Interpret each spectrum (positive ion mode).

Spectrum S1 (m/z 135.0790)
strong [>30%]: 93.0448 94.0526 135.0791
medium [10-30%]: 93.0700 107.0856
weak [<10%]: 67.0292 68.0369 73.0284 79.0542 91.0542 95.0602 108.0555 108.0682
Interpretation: Neutral losses: CO to 107.0856, C2H2O to 93.0700. Small ions: 107.0856 C8H11+, 93.0700 C7H9+, 93.0448 C5H5N2+, 79.0542 C6H7+. No confident formula. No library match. Eluted at 2.1 min.

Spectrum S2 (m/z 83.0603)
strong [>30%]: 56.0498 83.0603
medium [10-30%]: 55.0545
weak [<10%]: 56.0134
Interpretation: Ion C4H7N2+, likely [M+H]+ of C4H6N2; structure open. This scan alone may not settle the call. (p = 0.80). Eluted at 2.6 min.
Structure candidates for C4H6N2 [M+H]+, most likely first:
  Fomepizole, Cc1cn[nH]c1 (0.29)
  2-Methylimidazole, Cc1ncc[nH]1 (0.05)
  4-methylimidazole, Cc1cnc[nH]1 (0.05)
  other (0.61)
Peaks:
  56.0498 C3H6N+ loss of HCN
  83.0603 precursor

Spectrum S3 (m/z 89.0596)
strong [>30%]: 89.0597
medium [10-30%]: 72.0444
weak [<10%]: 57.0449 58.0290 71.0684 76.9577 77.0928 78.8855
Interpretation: Best ion formula, uncertain: C4H9O2+. This ion alone may not settle the call. Eluted at 2.8 min.

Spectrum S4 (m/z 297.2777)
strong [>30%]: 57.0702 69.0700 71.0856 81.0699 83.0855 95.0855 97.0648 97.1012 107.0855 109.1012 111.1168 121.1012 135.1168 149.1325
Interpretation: Tentatively the lipid FA 18:1 methyl ester (C19H36O2, [M+H]+). (p = 0.65). Eluted at 2.4 min.
Peaks:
  57.0702 C4H9+
  69.0700 C5H9+
  71.0856 C5H11+
  81.0699 C6H9+
  83.0855 C6H11+
  95.0855 C7H11+
  97.0648 C6H9O+
  97.1012 C7H13+
  107.0855 C8H11+ loss of C11H26O2
  109.1012 C8H13+ loss of C11H24O2
  111.1168 C8H15+ loss of C11H22O2
  121.1012 C9H13+ loss of C10H24O2
  135.1168 C10H15+ loss of C9H22O2
  149.1325 C11H17+ loss of C8H20O2

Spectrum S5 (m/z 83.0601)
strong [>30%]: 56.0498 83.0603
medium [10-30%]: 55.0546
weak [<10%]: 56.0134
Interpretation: Ion C4H7N2+, likely [M+H]+ of C4H6N2; structure open. (p = 0.75). Eluted at 2.9 min.
Structure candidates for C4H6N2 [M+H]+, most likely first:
  Fomepizole, Cc1cn[nH]c1 (0.25)
  4-methylimidazole, Cc1cnc[nH]1 (0.07)
  2-Methylimidazole, Cc1ncc[nH]1 (0.05)
  other (0.63)
Peaks:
  56.0498 C3H6N+ loss of HCN
  83.0603 precursor

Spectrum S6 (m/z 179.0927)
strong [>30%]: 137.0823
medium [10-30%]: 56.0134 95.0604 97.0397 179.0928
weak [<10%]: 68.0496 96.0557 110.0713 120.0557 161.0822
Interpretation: Ion C8H11N4O+, likely [M+H]+ of C8H10N4O; structure open. (p = 0.90). Eluted at 0.7 min.
Peaks:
  56.0134 C2H2NO+ loss of C6H9N3
  68.0496 C4H6N+ loss of C4H5N3O
  95.0604 C5H7N2+ loss of C3H4N2O
  97.0397 C4H5N2O+ loss of C4H6N2
  137.0823 C6H9N4+ loss of C2H2O
  161.0822 C8H9N4+ loss of H2O
  179.0928 precursor

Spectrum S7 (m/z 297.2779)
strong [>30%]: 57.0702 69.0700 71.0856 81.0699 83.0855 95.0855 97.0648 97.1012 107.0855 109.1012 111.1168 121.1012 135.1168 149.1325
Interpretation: Tentatively the lipid FA 18:1 methyl ester (C19H36O2, [M+H]+). (p = 0.65). Eluted at 1.5 min.
Peaks:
  57.0702 C4H9+
  69.0700 C5H9+
  71.0856 C5H11+
  81.0699 C6H9+
  83.0855 C6H11+
  95.0855 C7H11+
  97.0648 C6H9O+
  97.1012 C7H13+
  107.0855 C8H11+ loss of C11H26O2
  109.1012 C8H13+ loss of C11H24O2
  111.1168 C8H15+ loss of C11H22O2
  121.1012 C9H13+ loss of C10H24O2
  135.1168 C10H15+ loss of C9H22O2
  149.1325 C11H17+ loss of C8H20O2

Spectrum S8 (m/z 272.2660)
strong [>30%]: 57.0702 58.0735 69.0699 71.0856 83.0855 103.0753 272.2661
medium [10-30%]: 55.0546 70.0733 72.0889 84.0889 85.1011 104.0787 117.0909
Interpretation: Ion C17H35O2+, likely [M+H]+ of C17H34O2; structure open. The selected precursor is its M+1 isotope peak. (p = 0.91). Eluted at 2.9 min.

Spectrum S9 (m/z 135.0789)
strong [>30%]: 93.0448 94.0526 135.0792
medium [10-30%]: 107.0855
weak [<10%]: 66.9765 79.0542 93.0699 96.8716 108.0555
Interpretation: Neutral losses: CO to 107.0855. Small ions: 108.0555 C5H6N3+, 107.0855 C8H11+, 93.0699 C7H9+, 93.0448 C5H5N2+, 79.0542 C6H7+. No confident formula. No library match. Eluted at 2.8 min.

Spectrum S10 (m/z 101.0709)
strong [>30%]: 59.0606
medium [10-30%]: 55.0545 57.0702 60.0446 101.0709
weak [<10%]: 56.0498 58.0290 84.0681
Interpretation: Ion C4H9N2O+, likely [M+H]+ of C4H8N2O; structure open. (p = 0.80) The spectrum may be mixed. Eluted at 3.2 min.
Peaks:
  56.0498 C3H6N+ loss of CH3NO
  59.0606 C2H7N2+ loss of C2H2O
  60.0446 C2H6NO+ loss of C2H3N
  101.0709 precursor

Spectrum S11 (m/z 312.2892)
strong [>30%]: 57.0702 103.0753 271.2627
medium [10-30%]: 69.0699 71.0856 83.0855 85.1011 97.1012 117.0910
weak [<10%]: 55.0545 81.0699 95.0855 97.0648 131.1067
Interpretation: Best ion formula, uncertain: C19H38NO2+. (p = 0.75). Eluted at 1.5 min.
Peaks:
  55.0545 C4H7+
  57.0702 C4H9+
  69.0699 C5H9+
  71.0856 C5H11+
  81.0699 C6H9+
  83.0855 C6H11+
  85.1011 C6H13+
  95.0855 C7H11+
  97.0648 C6H9O+
  97.1012 C7H13+
  103.0753 C5H11O2+
  117.0910 C6H13O2+ loss of C13H25N
  131.1067 C7H15O2+ loss of C12H23N
  271.2627 C17H35O2+ loss of C2H3N

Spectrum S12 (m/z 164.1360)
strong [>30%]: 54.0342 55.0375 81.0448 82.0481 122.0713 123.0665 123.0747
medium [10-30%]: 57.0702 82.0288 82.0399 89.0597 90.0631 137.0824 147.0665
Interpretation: No confident formula. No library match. Eluted at 2.5 min.

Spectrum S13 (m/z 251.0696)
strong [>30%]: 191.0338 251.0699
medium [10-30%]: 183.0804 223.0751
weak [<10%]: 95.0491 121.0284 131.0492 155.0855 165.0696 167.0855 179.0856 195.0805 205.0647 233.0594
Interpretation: Ion C16H11O3+, likely [M+H]+ of C16H10O3; structure open. (p = 0.86). Eluted at 3.1 min.
Structure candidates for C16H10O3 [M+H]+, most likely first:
  3-benzylidenechromene-2,4-dione, O=C1Oc2ccccc2C(=O)C1=Cc1ccccc1 (0.24)
  7H-chromeno[3,2-c]chromen-6-one, O=c1oc2ccccc2c2c1Cc1ccccc1O2 (0.11)
  other (0.65)
Peaks:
  121.0284 C7H5O2+ loss of C9H6O
  131.0492 C9H7O+ loss of C7H4O2
  167.0855 C13H11+ loss of C3O3
  179.0856 C14H11+ loss of C2O3
  195.0805 C14H11O+ loss of C2O2
  205.0647 C15H9O+ loss of CH2O2
  223.0751 C15H11O2+ loss of CO
  233.0594 C16H9O2+ loss of H2O
  251.0699 precursor

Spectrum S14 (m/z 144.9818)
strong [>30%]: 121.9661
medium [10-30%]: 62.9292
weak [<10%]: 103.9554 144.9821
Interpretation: Reads as inorganic or metal-containing ion. (p = 0.80). Eluted at 2.2 min.

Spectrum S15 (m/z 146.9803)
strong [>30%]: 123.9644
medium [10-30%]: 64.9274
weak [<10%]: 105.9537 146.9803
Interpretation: Likely magnesium adduct ion: MgC2H4N2O2Cl+. (p = 0.69). Eluted at 2.4 min.

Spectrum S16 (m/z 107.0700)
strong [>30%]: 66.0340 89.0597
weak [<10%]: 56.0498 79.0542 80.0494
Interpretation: The ion is C4H11O3+. Some main peaks are unassigned, so the spectrum may be mixed. Eluted at 0.9 min.

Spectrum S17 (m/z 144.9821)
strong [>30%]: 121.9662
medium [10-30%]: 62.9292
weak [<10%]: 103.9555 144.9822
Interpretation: Reads as inorganic or metal-containing ion. (p = 0.80). Eluted at 2.7 min.

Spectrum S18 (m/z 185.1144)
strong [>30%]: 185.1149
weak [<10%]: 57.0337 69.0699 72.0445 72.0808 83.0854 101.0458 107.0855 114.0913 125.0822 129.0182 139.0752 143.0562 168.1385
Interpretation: Small ions: 125.0822 C5H9N4+, 114.0913 C6H12NO+. No confident formula. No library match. Eluted at 0.8 min.

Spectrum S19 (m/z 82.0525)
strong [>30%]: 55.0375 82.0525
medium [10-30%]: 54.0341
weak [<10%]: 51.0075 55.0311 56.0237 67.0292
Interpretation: Small ions: 67.0292 C3H3N2+, 54.0341 C3H4N+. No confident formula. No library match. Eluted at 2.6 min.

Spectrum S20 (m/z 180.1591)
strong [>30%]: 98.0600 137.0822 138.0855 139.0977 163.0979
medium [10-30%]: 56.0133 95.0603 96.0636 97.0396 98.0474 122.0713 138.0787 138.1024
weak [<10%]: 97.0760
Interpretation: No confident formula. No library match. Eluted at 2.4 min.

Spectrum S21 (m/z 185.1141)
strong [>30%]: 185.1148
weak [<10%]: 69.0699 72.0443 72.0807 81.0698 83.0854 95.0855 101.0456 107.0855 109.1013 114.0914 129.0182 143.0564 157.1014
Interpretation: Small ions: 114.0914 C6H12NO+. No confident formula. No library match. Eluted at 2.3 min.

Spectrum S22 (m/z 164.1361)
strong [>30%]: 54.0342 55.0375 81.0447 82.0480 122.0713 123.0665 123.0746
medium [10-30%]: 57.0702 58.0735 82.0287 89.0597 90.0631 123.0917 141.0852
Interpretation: No confident formula. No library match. Eluted at 1.1 min.

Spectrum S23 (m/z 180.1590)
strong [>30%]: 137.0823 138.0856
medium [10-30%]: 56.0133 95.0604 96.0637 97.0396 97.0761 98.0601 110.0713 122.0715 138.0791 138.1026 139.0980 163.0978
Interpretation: No confident formula. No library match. Eluted at 0.6 min.

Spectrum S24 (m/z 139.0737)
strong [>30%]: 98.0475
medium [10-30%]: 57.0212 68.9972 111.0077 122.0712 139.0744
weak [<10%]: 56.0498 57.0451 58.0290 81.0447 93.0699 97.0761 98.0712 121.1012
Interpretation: Small ions: 122.0712 C6H8N3+, 98.0712 C4H8N3+, 97.0761 C5H9N2+, 93.0699 C7H9+, 81.0447 C4H5N2+. No confident formula. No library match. Eluted at 3.1 min.

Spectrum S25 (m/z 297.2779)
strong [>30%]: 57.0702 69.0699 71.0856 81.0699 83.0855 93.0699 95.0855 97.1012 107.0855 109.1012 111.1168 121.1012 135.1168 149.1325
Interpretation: Tentatively the lipid FA 18:1 methyl ester (C19H36O2, [M+H]+). (p = 0.65). Eluted at 1.1 min.
Peaks:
  57.0702 C4H9+
  69.0699 C5H9+
  71.0856 C5H11+
  81.0699 C6H9+
  83.0855 C6H11+
  93.0699 C7H9+
  95.0855 C7H11+
  97.1012 C7H13+
  107.0855 C8H11+ loss of C11H26O2
  109.1012 C8H13+ loss of C11H24O2
  111.1168 C8H15+ loss of C11H22O2
  121.1012 C9H13+ loss of C10H24O2
  135.1168 C10H15+ loss of C9H22O2
  149.1325 C11H17+ loss of C8H20O2

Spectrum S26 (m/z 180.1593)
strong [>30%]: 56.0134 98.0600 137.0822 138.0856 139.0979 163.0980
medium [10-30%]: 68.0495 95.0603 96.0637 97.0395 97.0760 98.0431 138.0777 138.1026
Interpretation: No confident formula. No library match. Eluted at 2.0 min.

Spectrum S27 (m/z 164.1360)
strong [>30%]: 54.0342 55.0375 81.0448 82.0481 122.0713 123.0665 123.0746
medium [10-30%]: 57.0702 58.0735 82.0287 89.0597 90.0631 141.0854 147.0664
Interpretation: No confident formula. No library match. Eluted at 1.7 min.

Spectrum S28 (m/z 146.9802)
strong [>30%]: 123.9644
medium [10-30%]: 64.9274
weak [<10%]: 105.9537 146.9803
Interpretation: Likely magnesium adduct ion: MgC2H4N2O2Cl+. (p = 0.69). Eluted at 1.5 min.

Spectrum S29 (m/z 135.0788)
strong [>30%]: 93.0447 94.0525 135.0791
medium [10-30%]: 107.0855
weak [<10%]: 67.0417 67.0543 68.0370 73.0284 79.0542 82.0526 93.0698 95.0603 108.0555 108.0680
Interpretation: Small ions: 107.0855 C8H11+, 93.0447 C5H5N2+. No confident formula. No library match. Eluted at 1.3 min.

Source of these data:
MS platform: Thermo Exactive Plus Orbitrap
Run type: blank
Method: HILIC, positive mode
Title: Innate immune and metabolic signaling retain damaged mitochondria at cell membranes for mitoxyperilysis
